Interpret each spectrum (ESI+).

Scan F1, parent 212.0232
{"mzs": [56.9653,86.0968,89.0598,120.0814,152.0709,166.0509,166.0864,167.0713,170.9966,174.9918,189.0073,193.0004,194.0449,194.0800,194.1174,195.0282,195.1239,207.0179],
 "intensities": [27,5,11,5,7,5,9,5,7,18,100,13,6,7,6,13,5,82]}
Reads as metal adduct ion. Retention time: 0.6 min.

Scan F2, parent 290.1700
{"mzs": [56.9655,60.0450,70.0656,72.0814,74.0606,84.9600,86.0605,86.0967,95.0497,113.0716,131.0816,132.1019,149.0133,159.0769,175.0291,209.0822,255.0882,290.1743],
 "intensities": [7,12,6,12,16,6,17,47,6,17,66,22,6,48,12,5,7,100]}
Tentative formulas, best first: C12H24N3O5+ (score 0.77, explains 72%). The first would be C12H23N3O5 as [M+H]+. Under C12H24N3O5+: fragments: 159.0769 C6H11N2O3+, 132.1019 C6H14NO2+, 113.0716 C5H9N2O+, 95.0497 C6H7O+, 86.0967 C5H12N+, 86.0605 C4H8NO+, 74.0606 C3H8NO+, 72.0814 C4H10N+, 70.0656 C4H8N+, 60.0450 C2H6NO+. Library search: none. Retention time: 0.8 min.

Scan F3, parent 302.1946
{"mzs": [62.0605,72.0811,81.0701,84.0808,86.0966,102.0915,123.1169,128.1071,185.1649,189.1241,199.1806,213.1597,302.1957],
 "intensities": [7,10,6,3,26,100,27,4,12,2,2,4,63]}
C15H28NO5+; most likely C15H27NO5 as [M+H]+. No structure assigned. Retention time: 0.9 min.
Ranked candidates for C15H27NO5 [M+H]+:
  CC1(C)CC(OC(=O)CCC(=O)O)CC(C)(C)N1CCO 0.18
  CCON1C(C)(C)CC(OC(=O)CCC(=O)O)CC1(C)C 0.05
  not listed 0.77
Assigned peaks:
  302.1957: C15H28NO5+ (precursor)
  128.1071: C7H14NO+
  123.1169: C9H15+
  102.0915: C5H12NO+
  86.0966: C5H12N+
  81.0701: C6H9+
  72.0811: C4H10N+
  62.0605: C2H8NO+

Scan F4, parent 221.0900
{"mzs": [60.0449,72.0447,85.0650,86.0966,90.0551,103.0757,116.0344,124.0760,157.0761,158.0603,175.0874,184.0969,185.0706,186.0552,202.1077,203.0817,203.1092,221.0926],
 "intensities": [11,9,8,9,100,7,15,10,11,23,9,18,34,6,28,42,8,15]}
C11H13N2O3+; most likely C11H12N2O3 as [M+H]+. No structure assigned. Retention time: 0.6 min.
Assigned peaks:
  221.0926: C11H13N2O3+ (precursor)
  203.0817: C11H11N2O2+ (loss of H2O)
  186.0552: C11H8NO2+ (loss of H2O + NH3)
  185.0706: C11H9N2O+ (loss of 2 H2O)
  175.0874: C10H11N2O+ (loss of CH2O2)
  158.0603: C10H8NO+ (loss of CH5NO2)
  157.0761: C10H9N2+ (loss of CH2O2 + H2O)
  124.0760: C7H10NO+ (loss of C4H3NO2)
  116.0344: C4H6NO3+
  90.0551: C3H8NO2+
  85.0650: C5H9O+
  72.0447: C3H6NO+
  60.0449: C2H6NO+

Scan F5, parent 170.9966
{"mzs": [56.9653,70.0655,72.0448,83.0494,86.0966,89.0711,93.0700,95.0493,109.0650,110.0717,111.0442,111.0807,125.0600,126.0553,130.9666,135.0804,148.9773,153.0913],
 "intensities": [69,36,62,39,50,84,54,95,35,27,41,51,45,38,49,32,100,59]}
Reads as inorganic or metal-containing ion. This scan alone may not settle the call. Retention time: 0.6 min.

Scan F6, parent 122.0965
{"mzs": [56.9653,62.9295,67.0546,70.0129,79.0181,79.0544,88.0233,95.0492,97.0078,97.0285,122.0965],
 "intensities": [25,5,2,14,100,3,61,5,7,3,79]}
Ion formula C8H12N+; adduct and structure open. This scan alone may not settle the call. Much of the strong signal is not assigned to this ion. Retention time: 0.6 min.

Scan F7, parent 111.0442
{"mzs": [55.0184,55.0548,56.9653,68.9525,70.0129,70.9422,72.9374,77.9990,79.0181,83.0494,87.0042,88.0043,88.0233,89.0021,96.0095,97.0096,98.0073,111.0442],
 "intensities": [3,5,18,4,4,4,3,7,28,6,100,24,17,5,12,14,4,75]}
Ion formula C6H7O2+; adduct and structure open. This scan alone may not settle the call. Much of the strong signal is not assigned to this ion. Retention time: 0.6 min.

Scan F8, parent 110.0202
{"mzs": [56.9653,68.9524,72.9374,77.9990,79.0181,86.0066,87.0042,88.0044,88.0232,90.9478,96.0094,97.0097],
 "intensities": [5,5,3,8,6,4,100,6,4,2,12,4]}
Probably not a sample metabolite as such: magnesium adduct ion, MgC2H4N3O+. This scan alone may not settle the call. Retention time: 0.6 min.

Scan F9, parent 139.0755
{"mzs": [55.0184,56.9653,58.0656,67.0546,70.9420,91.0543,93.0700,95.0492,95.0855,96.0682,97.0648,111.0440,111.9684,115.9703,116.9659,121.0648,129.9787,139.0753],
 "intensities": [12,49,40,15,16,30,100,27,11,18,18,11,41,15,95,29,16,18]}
Ion formula C8H11O2+; adduct and structure open. May be an in-source fragment. Retention time: 0.8 min.

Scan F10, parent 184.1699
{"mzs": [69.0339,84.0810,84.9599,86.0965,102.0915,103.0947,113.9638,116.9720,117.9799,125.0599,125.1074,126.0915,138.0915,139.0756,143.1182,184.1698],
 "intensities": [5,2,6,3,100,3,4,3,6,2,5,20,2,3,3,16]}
C11H22NO+; most likely C11H21NO as [M+H]+. No structure assigned. Retention time: 0.6 min.
Assigned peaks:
  184.1698: C11H22NO+ (precursor)
  126.0915: C7H12NO+ (loss of C4H10)
  102.0915: C5H12NO+ (loss of C6H10)
  69.0339: C4H5O+

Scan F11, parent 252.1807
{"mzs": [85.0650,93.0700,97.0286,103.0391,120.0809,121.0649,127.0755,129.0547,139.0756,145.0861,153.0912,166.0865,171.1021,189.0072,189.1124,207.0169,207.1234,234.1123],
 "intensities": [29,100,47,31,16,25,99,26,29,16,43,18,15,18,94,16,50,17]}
Precursor loses C2H7N to 207.1234. Tentative formulas, best first: C11H26NO5+ (score 0.62, explains 82%). Under C11H26NO5+: assigned ions: 207.1234 C9H19O5+, 189.1124 C9H17O4+, 171.1021 C9H15O3+, 153.0912 C9H13O2+, 139.0756 C8H11O2+, 129.0547 C6H9O3+, 127.0755 C7H11O2+, 121.0649 C8H9O+, 103.0391 C4H7O3+, 97.0286 C5H5O2+, 93.0700 C7H9+, 85.0650 C5H9O+. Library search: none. Retention time: 0.7 min.

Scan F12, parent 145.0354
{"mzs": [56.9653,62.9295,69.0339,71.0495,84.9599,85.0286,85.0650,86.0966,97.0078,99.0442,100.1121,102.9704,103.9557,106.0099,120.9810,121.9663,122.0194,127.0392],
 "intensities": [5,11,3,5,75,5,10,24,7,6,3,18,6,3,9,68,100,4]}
Small ions: 99.0442 C5H7O2+, 71.0495 C4H7O+. Formula: undetermined. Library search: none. Retention time: 0.7 min.

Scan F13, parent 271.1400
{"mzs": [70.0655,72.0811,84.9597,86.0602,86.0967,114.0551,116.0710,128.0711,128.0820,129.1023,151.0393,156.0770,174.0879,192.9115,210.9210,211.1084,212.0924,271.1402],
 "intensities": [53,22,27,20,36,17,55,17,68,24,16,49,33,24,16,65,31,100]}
Ion formula probably C11H19N4O4+. Retention time: 0.7 min.
Assigned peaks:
  271.1402: C11H19N4O4+ (precursor)
  212.0924: C10H14NO4+ (loss of CH5N3)
  211.1084: C10H15N2O3+ (loss of CH4N2O)
  174.0879: C6H12N3O3+ (loss of C5H7NO)
  156.0770: C6H10N3O2+
  151.0393: C8H7O3+
  129.1023: C6H13N2O+
  128.0820: C5H10N3O+
  128.0711: C6H10NO2+
  116.0710: C5H10NO2+
  114.0551: C5H8NO2+
  86.0967: C5H12N+
  86.0602: C4H8NO+
  72.0811: C4H10N+
  70.0655: C4H8N+

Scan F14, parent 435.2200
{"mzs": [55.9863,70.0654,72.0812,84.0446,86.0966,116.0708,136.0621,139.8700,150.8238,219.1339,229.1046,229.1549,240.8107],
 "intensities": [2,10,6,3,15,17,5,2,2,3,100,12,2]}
Small ions: 116.0708 C5H10NO2+, 86.0966 C5H12N+, 72.0812 C4H10N+, 70.0654 C4H8N+. Often a marker: 86.0966 (leucine or isoleucine immonium); isomers are possible. Formula: undetermined. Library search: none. Retention time: 0.9 min.

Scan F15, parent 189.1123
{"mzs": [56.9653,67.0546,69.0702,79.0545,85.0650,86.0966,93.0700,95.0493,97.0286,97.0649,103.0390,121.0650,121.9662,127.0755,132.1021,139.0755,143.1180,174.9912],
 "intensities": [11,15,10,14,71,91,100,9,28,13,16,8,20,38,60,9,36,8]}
Small ions: 143.1180 C7H15N2O+, 132.1021 C6H14NO2+, 127.0755 C7H11O2+, 103.0390 C4H7O3+, 97.0649 C6H9O+, 86.0966 C5H12N+, 85.0650 C5H9O+, 69.0702 C5H9+, 67.0546 C5H7+. Often a marker: 86.0966 (leucine or isoleucine immonium); isomers are possible. Formula: undetermined. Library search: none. Retention time: 0.7 min.

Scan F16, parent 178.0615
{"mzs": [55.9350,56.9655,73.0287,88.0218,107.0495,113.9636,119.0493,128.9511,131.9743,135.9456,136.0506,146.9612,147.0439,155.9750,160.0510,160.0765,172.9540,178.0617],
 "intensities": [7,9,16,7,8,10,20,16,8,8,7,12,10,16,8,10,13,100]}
Precursor loses H2O to 160.0510, C2H2O to 136.0506. Small ions: 107.0495 C7H7O+, 73.0287 C3H5O2+. Formula: undetermined. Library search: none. Retention time: 0.8 min.

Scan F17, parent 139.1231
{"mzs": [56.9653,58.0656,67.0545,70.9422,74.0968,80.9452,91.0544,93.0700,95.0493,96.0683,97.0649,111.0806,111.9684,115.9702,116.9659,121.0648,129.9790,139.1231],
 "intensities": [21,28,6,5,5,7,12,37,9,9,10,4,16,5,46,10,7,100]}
Ion formula probably C8H15N2+. Retention time: 0.8 min.

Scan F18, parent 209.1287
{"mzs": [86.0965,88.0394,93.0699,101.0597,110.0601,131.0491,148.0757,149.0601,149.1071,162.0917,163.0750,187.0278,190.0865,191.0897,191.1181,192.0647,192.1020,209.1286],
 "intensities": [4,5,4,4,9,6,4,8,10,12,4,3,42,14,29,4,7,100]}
Ion formula probably C11H17N2O2+. Retention time: 0.6 min.
Assigned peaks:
  209.1286: C11H17N2O2+ (precursor)
  192.1020: C11H14NO2+ (loss of NH3)
  191.1181: C11H15N2O+ (loss of H2O)
  163.0750: C10H11O2+ (loss of CH6N2)
  162.0917: C10H12NO+ (loss of CH5NO)
  149.1071: C9H13N2+ (loss of C2H4O2)
  149.0601: C9H9O2+ (loss of C2H8N2)
  148.0757: C9H10NO+ (loss of C2H7NO)
  131.0491: C9H7O+ (loss of C2H10N2O)
  110.0601: C6H8NO+ (loss of C5H9NO)
  101.0597: C5H9O2+
  93.0699: C7H9+
  88.0394: C3H6NO2+
  86.0965: C5H12N+

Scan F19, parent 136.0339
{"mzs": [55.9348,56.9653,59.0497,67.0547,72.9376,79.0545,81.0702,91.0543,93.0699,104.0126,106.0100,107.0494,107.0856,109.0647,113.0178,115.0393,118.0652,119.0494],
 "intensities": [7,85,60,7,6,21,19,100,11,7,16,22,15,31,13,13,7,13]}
Small ions: 91.0543 C7H7+. Often a marker: 91.0543 (benzyl or tropylium); isomers are possible. Formula: undetermined. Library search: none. Retention time: 0.7 min.

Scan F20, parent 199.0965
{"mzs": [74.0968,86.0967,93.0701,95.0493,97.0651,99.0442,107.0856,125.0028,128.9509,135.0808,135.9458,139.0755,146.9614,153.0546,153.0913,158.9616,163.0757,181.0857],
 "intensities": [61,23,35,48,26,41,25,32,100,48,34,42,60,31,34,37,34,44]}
Precursor loses H2O to 181.0857, 2 H2O to 163.0757, C2H4O2 to 139.0755, CH2O2 + H2O to 135.0808. Small ions: 135.0808 C9H11O+, 107.0856 C8H11+, 99.0442 C5H7O2+, 97.0651 C6H9O+, 95.0493 C6H7O+, 93.0701 C7H9+. Formula: undetermined. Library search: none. Retention time: 0.6 min.

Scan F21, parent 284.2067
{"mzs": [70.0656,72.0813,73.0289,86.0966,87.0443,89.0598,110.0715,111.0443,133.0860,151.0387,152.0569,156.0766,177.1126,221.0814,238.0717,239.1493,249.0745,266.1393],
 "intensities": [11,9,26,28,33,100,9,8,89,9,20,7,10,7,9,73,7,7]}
Ion formula C12H30NO6+; adduct and structure open. Class: Organooxygen compounds. This scan alone may not settle the call. Retention time: 0.7 min.
Assigned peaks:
  239.1493: C10H23O6+ (loss of C2H7N)
  111.0443: C6H7O2+
  89.0598: C4H9O2+
  87.0443: C4H7O2+
  73.0289: C3H5O2+

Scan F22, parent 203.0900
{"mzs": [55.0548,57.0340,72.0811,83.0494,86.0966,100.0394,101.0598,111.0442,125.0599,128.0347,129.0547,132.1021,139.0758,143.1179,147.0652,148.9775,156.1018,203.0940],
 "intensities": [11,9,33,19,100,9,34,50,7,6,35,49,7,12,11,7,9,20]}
Small ions: 129.0547 C6H9O3+, 128.0347 C5H6NO3+, 125.0599 C7H9O2+, 111.0442 C6H7O2+, 101.0598 C5H9O2+, 83.0494 C5H7O+, 72.0811 C4H10N+, 57.0340 C3H5O+, 55.0548 C4H7+. Formula: undetermined. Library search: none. Retention time: 0.8 min.

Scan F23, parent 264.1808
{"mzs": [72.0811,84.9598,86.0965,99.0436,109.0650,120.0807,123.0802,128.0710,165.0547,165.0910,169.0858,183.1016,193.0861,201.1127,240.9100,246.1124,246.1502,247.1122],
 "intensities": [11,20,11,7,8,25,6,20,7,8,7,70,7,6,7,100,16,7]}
Ion formula probably C12H26NO5+. This scan alone may not settle the call. Retention time: 0.8 min.

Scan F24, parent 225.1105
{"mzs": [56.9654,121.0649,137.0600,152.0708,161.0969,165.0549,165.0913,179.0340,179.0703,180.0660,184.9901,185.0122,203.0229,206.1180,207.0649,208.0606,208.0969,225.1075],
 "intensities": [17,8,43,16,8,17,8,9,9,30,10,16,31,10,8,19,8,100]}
Small ions: 152.0708 C8H10NO2+, 121.0649 C8H9O+. Formula: undetermined. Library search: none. Retention time: 0.7 min.

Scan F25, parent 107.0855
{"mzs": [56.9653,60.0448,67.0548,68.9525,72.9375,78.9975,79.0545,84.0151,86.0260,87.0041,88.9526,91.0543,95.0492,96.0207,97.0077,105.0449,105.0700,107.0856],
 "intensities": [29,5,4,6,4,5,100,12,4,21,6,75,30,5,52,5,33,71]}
Ion formula C8H11+; adduct and structure open. May be an in-source fragment. Retention time: 0.9 min.

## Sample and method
Source given for the study: environmental samples
Acquired on: Q Exactive
Preparation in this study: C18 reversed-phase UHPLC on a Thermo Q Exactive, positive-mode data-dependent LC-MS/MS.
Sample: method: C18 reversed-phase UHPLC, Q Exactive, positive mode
Title: EMP 500 Metabolomics
Tags: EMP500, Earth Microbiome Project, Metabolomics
